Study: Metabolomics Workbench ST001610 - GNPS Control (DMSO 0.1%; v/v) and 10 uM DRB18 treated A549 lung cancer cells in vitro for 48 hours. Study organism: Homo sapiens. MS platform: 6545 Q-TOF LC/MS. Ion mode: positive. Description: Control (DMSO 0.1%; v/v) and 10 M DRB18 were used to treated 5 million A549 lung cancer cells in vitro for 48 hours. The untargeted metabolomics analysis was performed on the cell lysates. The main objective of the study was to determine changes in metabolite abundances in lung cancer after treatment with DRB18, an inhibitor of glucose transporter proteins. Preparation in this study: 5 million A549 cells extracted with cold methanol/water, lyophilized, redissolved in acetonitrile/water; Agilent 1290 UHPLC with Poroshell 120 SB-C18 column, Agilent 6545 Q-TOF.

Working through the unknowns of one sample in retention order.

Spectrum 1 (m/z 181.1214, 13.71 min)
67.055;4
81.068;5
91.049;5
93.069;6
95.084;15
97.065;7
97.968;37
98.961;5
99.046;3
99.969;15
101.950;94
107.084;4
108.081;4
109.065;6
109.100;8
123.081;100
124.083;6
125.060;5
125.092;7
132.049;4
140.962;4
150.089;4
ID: Tentative composition C11H17O2+. A better scan would help confirm this. Some main peaks are unassigned, so the spectrum may be mixed.

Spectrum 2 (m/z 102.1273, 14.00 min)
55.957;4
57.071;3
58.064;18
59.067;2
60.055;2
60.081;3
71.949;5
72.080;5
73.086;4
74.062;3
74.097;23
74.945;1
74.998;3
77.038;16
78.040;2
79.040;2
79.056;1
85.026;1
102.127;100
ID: C6H16N+; most likely C6H15N as [M+H]+. No structure assigned.
Assigned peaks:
  m/z 102.127 C6H16N+ (precursor)
  m/z 74.097 C4H12N+ (C2H4 lost)
  m/z 72.080 C4H10N+ (C2H6 lost)
  m/z 60.081 C3H10N+ (C3H6 lost)
  m/z 58.064 C3H8N+ (C3H8 lost)
  m/z 57.071 C4H9+ (C2H7N lost)
Chance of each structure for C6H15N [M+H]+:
  11% Triethylamine, CCN(CC)CC
  11% hexylamine, CCCCCCN
  5% 1,3-Dimethylbutylamine, CC(C)CC(C)N
  4% butan-2-yl-methanidyl-methylazanium, [CH2-][NH+](C)C(C)CC
  69% other

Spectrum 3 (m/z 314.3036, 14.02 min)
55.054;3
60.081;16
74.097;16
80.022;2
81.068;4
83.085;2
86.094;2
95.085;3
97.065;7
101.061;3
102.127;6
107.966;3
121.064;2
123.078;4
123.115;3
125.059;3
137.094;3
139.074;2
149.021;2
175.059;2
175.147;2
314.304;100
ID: Tentative composition C19H40NO2+.

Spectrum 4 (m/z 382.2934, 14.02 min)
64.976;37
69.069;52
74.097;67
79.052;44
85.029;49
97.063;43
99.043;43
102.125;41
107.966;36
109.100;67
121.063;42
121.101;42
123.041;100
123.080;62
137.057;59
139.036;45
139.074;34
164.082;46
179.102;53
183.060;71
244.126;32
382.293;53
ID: Tentative composition C22H40NO4+. Some main peaks are unassigned, so the spectrum may be mixed.

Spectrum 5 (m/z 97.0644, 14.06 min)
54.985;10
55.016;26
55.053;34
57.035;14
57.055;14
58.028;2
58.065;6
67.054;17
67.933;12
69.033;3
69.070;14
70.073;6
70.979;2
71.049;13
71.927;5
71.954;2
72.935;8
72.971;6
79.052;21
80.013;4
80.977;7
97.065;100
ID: Tentative composition C6H9O+. The call may need more than this one scan.

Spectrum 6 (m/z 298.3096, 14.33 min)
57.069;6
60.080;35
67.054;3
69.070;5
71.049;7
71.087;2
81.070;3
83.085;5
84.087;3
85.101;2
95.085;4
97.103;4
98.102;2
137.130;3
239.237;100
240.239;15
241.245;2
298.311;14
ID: C19H40NO+; most likely C19H40NO as [M]+. No structure assigned.
Assigned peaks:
  m/z 298.311 C19H40NO+ (precursor)
  m/z 239.237 C16H31O+ (C3H9N lost)
  m/z 95.085 C7H11+
  m/z 83.085 C6H11+
  m/z 71.049 C4H7O+
  m/z 69.070 C5H9+
  m/z 60.080 C3H10N+
  m/z 57.069 C4H9+
Chance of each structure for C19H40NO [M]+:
  15% CCCCCCCCCCCCC(=O)CCC[N+](C)(C)C (in silico)
  5% trimethyl(5-oxohexadecyl)azanium, CCCCCCCCCCCC(=O)CCCC[N+](C)(C)C
  80% other

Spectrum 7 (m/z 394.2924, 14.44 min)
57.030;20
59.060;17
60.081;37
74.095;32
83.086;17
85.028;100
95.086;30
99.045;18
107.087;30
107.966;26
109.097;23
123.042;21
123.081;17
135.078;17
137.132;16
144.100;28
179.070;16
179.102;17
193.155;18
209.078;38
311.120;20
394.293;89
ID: By mass alone: 99.045 C5H7O2+, 95.086 C7H11+, 85.028 C4H5O2+, 83.086 C6H11+, 74.095 C4H12N+, 60.081 C3H10N+, 59.060 C2H7N2+.

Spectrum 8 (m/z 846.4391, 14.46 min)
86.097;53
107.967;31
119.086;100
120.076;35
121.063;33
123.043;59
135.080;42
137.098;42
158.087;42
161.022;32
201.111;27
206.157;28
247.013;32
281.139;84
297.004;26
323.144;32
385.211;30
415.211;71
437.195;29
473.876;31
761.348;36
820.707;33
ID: By mass alone: 119.086 C9H11+, 86.097 C5H12N+.

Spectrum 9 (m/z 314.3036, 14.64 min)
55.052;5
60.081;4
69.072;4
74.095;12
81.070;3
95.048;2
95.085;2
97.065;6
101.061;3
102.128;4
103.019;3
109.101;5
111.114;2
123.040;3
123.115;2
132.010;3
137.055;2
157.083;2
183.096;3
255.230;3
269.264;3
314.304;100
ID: Tentative composition C19H40NO2+.

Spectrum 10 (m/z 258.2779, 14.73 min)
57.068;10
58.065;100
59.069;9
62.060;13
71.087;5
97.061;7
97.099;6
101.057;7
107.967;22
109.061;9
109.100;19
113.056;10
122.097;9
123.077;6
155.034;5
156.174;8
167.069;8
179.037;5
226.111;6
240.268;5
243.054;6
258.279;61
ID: C16H36NO+; most likely C16H35NO as [M+H]+. No structure assigned.
Assigned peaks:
  m/z 258.279 C16H36NO+ (precursor)
  m/z 240.268 C16H34N+ (H2O lost)
  m/z 156.174 C10H22N+ (C6H14O lost)
  m/z 109.100 C8H13+ (C8H23NO lost)
  m/z 62.060 C2H8NO+ (C14H28 lost)
  m/z 58.065 C3H8N+

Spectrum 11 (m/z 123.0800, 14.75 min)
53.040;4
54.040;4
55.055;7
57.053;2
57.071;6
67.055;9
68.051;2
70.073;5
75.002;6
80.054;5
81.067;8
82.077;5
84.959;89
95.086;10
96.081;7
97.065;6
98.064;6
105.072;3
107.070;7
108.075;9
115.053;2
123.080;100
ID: Tentative composition C8H11O+. A better scan would help confirm this.

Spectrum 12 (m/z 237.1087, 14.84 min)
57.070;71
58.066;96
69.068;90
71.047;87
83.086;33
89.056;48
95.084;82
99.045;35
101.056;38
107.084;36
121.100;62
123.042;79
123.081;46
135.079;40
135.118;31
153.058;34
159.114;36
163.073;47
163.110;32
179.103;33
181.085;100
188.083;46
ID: Tentative composition C11H18NaO4+. The call may need more than this one scan.
Assigned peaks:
  m/z 181.085 C10H13O3+ (CH5NaO lost)
  m/z 179.103 C9H16NaO2+ (C2H2O2 lost)
  m/z 163.110 C9H16NaO+ (C2H2O3 lost)
  m/z 163.073 C8H12NaO2+ (C3H6O2 lost)
  m/z 135.118 C10H15+ (CH3NaO4 lost)
  m/z 135.079 C7H12NaO+ (C4H6O3 lost)
  m/z 123.081 C8H11O+ (C3H7NaO3 lost)
  m/z 123.042 C5H8NaO2+ (C6H10O2 lost)
  m/z 83.086 C6H11+ (C5H7NaO4 lost)
  m/z 57.070 C4H9+ (C7H9NaO4 lost)

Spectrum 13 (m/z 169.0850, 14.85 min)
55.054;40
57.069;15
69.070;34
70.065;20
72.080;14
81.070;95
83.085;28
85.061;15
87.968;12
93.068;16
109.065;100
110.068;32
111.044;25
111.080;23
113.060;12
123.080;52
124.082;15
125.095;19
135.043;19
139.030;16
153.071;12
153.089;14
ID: Precursor loses CO2 to 125.095, CH2O2 to 123.080, C2H4O2 to 109.065, C3H2O3 to 83.085. By mass alone: 83.085 C6H11+, 81.070 C6H9+, 69.070 C5H9+, 55.054 C4H7+.

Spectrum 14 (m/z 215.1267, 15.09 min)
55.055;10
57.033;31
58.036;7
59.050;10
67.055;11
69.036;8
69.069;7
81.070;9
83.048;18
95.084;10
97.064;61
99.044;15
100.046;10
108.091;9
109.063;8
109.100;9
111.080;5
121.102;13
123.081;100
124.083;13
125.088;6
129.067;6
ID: C11H19O4+; most likely C11H18O4 as [M+H]+. No structure assigned.
Assigned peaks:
  m/z 123.081 C8H11O+ (C3H8O3 lost)
  m/z 121.102 C9H13+ (C2H6O4 lost)
  m/z 111.080 C7H11O+ (C4H8O3 lost)
  m/z 109.100 C8H13+ (C3H6O4 lost)
  m/z 99.044 C5H7O2+ (C6H12O2 lost)
  m/z 97.064 C6H9O+ (C5H10O3 lost)
  m/z 83.048 C5H7O+ (C6H12O3 lost)
  m/z 81.070 C6H9+ (C5H10O4 lost)
  m/z 69.069 C5H9+ (C6H10O4 lost)
  m/z 67.055 C5H7+ (C6H12O4 lost)
  m/z 59.050 C3H7O+ (C8H12O3 lost)
  m/z 57.033 C3H5O+ (C8H14O3 lost)
  m/z 55.055 C4H7+ (C7H12O4 lost)

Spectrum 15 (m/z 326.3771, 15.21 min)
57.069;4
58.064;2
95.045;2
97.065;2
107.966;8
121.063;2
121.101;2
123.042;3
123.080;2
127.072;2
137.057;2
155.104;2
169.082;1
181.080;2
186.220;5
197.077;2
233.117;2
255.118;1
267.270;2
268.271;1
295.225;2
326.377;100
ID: Tentative composition C22H48N+.

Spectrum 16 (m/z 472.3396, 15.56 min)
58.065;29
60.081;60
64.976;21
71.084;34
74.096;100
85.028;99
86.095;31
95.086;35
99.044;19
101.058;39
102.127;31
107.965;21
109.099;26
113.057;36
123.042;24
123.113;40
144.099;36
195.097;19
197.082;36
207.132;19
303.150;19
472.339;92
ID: By mass alone: 102.127 C6H16N+, 95.086 C7H11+, 85.028 C4H5O2+, 74.096 C4H12N+, 60.081 C3H10N+, 58.065 C3H8N+.

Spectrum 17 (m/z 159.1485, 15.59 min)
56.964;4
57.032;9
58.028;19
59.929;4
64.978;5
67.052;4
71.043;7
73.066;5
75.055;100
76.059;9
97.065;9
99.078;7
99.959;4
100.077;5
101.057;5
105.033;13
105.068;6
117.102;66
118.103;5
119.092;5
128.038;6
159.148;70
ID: Precursor loses C3H6 to 117.102. By mass alone: 117.102 C5H13N2O+, 75.055 C2H7N2O+, 58.028 C2H4NO+, 57.032 C3H5O+. Ranked ion formulas (unconfirmed): C8H19N2O+ (39% of fragment height).

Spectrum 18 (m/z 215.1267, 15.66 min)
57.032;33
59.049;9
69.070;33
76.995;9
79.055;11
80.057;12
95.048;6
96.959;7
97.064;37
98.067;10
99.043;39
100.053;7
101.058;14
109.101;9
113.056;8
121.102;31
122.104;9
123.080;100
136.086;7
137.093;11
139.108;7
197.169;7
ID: Tentative composition C11H19O4+. The call may need more than this one scan.
Assigned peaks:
  m/z 123.080 C8H11O+ (C3H8O3 lost)
  m/z 121.102 C9H13+ (C2H6O4 lost)
  m/z 109.101 C8H13+ (C3H6O4 lost)
  m/z 99.043 C5H7O2+ (C6H12O2 lost)
  m/z 97.064 C6H9O+ (C5H10O3 lost)
  m/z 95.048 C6H7O+ (C5H12O3 lost)
  m/z 79.055 C6H7+ (C5H12O4 lost)
  m/z 69.070 C5H9+ (C6H10O4 lost)
  m/z 59.049 C3H7O+ (C8H12O3 lost)
  m/z 57.032 C3H5O+ (C8H14O3 lost)

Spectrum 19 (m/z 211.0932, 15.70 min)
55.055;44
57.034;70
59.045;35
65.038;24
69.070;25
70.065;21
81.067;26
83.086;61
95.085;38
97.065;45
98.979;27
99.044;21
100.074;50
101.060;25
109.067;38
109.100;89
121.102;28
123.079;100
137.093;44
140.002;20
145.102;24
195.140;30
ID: Precursor loses C2H2O3 to 137.093. By mass alone: 101.060 C5H9O2+, 97.065 C6H9O+, 83.086 C6H11+, 69.070 C5H9+, 57.034 C3H5O+, 55.055 C4H7+.

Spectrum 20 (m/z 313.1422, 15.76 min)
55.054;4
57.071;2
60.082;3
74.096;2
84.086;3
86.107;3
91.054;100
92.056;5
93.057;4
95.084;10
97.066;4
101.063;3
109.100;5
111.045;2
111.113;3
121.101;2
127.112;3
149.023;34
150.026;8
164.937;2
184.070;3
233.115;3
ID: [M+H]+ of C19H20O4; probably Benzyl butyl phthalate, CCCCOC(=O)c1ccccc1C(=O)OCc1ccccc1 or a near isomer. Likely class: Benzene and substituted derivatives.
Assigned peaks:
  m/z 149.023 C8H5O3+ (C11H16O lost)
  m/z 109.100 C8H13+
  m/z 97.066 C6H9O+
  m/z 95.084 C7H11+
  m/z 91.054 C7H7+
Chance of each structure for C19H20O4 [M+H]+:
  88% Benzyl butyl phthalate, CCCCOC(=O)c1ccccc1C(=O)OCc1ccccc1
  12% other

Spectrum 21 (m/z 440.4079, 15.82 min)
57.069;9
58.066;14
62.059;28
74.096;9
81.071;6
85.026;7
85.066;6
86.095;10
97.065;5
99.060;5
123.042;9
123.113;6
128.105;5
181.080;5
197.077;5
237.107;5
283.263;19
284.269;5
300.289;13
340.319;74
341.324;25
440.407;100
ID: By mass alone: 74.096 C4H12N+, 62.059 C2H8NO+, 58.066 C3H8N+, 57.069 C4H9+.

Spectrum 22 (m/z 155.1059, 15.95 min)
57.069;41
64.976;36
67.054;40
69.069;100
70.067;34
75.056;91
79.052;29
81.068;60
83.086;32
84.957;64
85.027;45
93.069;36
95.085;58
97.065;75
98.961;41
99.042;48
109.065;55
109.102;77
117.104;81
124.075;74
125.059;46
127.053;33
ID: Precursor loses C2H6O to 109.065, C4H8 to 99.042, C2H4O2 to 95.085. By mass alone: 95.085 C7H11+, 93.069 C7H9+, 83.086 C6H11+, 67.054 C5H7+, 57.069 C4H9+.
